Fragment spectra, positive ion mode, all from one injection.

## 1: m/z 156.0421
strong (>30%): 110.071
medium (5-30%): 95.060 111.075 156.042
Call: Composition C5H11KNO2+; not identified further. Another ion of the same compound would help confirm this. Some main peaks are unassigned, so the spectrum may be mixed. It comes off at 14 s.

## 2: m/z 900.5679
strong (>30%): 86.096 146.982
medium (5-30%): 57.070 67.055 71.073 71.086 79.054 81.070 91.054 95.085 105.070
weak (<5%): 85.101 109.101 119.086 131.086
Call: By mass alone: 105.070 C8H9+, 95.085 C7H11+, 91.054 C7H7+, 86.096 C5H12N+, 81.070 C6H9+, 79.054 C6H7+, 71.086 C5H11+, 67.055 C5H7+, 57.070 C4H9+. It comes off at 495 s.

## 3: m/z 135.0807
strong (>30%): 107.085 [C8H11+ (loss of CO)]
medium (5-30%): 63.006 70.942 87.941 91.054 [C7H7+ (loss of C2H4O)] 127.881 135.081 [C9H11O+ (precursor)]
Call: C9H11O+; most likely C9H10O as [M+H]+. No structure assigned. It comes off at 288 s.
Candidates for C9H10O [M+H]+, with the chance of each: 2,4-Dimethylbenzaldehyde, Cc1ccc(C=O)c(C)c1 (0.41) | 3,4-Dimethylbenzaldehyde, Cc1ccc(C=O)cc1C (0.12) | nona-3,4-dien-8-yn-2-one, C#CCCC=C=CC(C)=O (0.04) | none of these (0.43)

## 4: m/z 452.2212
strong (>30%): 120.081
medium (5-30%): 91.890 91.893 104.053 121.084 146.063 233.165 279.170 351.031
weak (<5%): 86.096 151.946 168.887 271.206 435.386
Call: By mass alone: 120.081 C8H10N+. Formula candidates: C22H34N3O5S+, score 0.43. It comes off at 223 s.

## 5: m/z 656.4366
strong (>30%): 165.091 [C10H13O2+]
medium (5-30%): 55.069 58.998 66.966 91.892 101.944 146.130 162.205 166.094 170.863 183.096 185.028 397.290 447.210 497.037 605.281
Call: Best ion formula, uncertain: C35H62NO10+. Another ion of the same compound would help confirm this. It comes off at 321 s.

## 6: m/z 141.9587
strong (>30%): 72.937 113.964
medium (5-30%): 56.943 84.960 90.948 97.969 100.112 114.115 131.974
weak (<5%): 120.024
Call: Likely inorganic or metal-containing ion. It comes off at 556 s.

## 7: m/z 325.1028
strong (>30%): 150.055 [C8H8NO2+]
medium (5-30%): 151.058 166.061
weak (<5%): 208.885
Call: Best ion formula, uncertain: C14H17N2O7+. It comes off at 57 s.

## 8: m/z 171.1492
strong (>30%): 100.076 [C5H10NO+ (loss of C4H9N)] 100.112 [C6H14N+ (loss of C3H5NO)] 171.149 [C9H19N2O+ (precursor)]
medium (5-30%): 72.081 [C4H10N+ (loss of C5H9NO)] 84.960 89.071 [C3H9N2O+ (loss of C6H10)] 96.068 101.116 109.076 [C6H9N2+ (loss of C3H10O)] 110.071 124.087 125.090 128.144 [C8H18N+ (loss of HNCO)] 130.967 142.147 148.977 153.074
weak (<5%): 72.045 [C3H6NO+ (loss of C6H13N)] 89.940
Call: C9H19N2O+; most likely C9H18N2O as [M+H]+. No structure assigned. It comes off at 13 s.

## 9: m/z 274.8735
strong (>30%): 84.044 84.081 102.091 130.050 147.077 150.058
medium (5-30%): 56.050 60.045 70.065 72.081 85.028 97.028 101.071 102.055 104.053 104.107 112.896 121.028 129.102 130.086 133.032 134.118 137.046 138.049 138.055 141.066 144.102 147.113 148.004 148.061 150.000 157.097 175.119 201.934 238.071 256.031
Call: By mass alone: 72.081 C4H10N+, 70.065 C4H8N+, 60.045 C2H6NO+, 56.050 C3H6N+. It comes off at 15 s.

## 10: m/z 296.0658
strong (>30%): 104.107 [C5H14NO+ choline]
medium (5-30%): 86.096 [C5H12N+] 138.022 141.055 [C7H9O3+] 159.028 236.992 [C5H11KO6P+ (*CCOP(=O)([O-])OCC(O)CO)] 239.114 296.066 [C8H20KNO6P+ (precursor)]
weak (<5%): 105.110 169.986
Call: [M+K]+ of C8H20NO6P, probably Glycero-3-phosphocholine, C[N+](C)(C)CCOP(=O)([O-])OCC(O)CO. Likely class: Glycerophospholipids. Another ion of the same compound would help confirm this. It comes off at 17 s.

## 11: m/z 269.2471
strong (>30%): 69.070 [C5H9+] 95.085 [C7H11+] 109.101 [C8H13+] 123.117 [C9H15+] 137.133 [C10H17+]
medium (5-30%): 55.055 [C4H7+] 57.070 [C4H9+] 67.054 [C5H7+] 71.086 [C5H11+] 73.040 80.948 81.070 [C6H9+] 83.086 [C6H11+] 85.065 [C5H9O+] 91.890 97.101 [C7H13+] 107.085 [C8H11+] 111.117 [C8H15+] 121.101 [C9H13+] 124.120 127.112 [C8H15O+] 132.987 135.117 [C10H15+] 149.133 151.148 [C11H19+] 163.148 177.164 191.180 [C14H23+ (loss of C3H10O2)] 233.225 [C17H29+ (loss of 2 H2O)] 269.246 [C17H33O2+ (precursor)]
weak (<5%): 50.927 60.046 84.089
Call: C17H33O2+; most likely C17H32O2 as [M+H]+. No structure assigned. It comes off at 340 s.
Candidates for C17H32O2 [M+H]+, with the chance of each: CC(O)CC1C(C)(O)CCC2C(C)(C)CCCC21C (0.16) | none of these (0.84)

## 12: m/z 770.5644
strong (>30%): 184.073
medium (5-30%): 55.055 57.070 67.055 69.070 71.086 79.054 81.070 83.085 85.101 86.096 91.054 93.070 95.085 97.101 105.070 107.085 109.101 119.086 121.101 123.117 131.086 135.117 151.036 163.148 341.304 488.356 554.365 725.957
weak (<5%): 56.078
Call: By mass alone: 163.148 C12H19+, 135.117 C10H15+, 131.086 C10H11+, 123.117 C9H15+, 121.101 C9H13+, 119.086 C9H11+, 109.101 C8H13+, 107.085 C8H11+, 105.070 C8H9+, 97.101 C7H13+, 95.085 C7H11+, 93.070 C7H9+, 91.054 C7H7+, 86.096 C5H12N+, 85.101 C6H13+, 83.085 C6H11+, 81.070 C6H9+, 79.054 C6H7+, 71.086 C5H11+, 69.070 C5H9+, 67.055 C5H7+, 57.070 C4H9+, 55.055 C4H7+. It comes off at 500 s.

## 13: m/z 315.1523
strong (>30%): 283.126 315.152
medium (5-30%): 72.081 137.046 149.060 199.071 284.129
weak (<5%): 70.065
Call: Losses from the precursor: CH4O to 283.126. By mass alone: 137.046 C5H5N4O+, 72.081 C4H10N+. Formula candidates: C18H23N2OS+, score 0.28. It comes off at 36 s.

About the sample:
Organism or sample type: Mus sp.
Mass spectrometer: Q Exactive
Material: small intestine lumen contents
Study: Mice GI lumen contents
Accession: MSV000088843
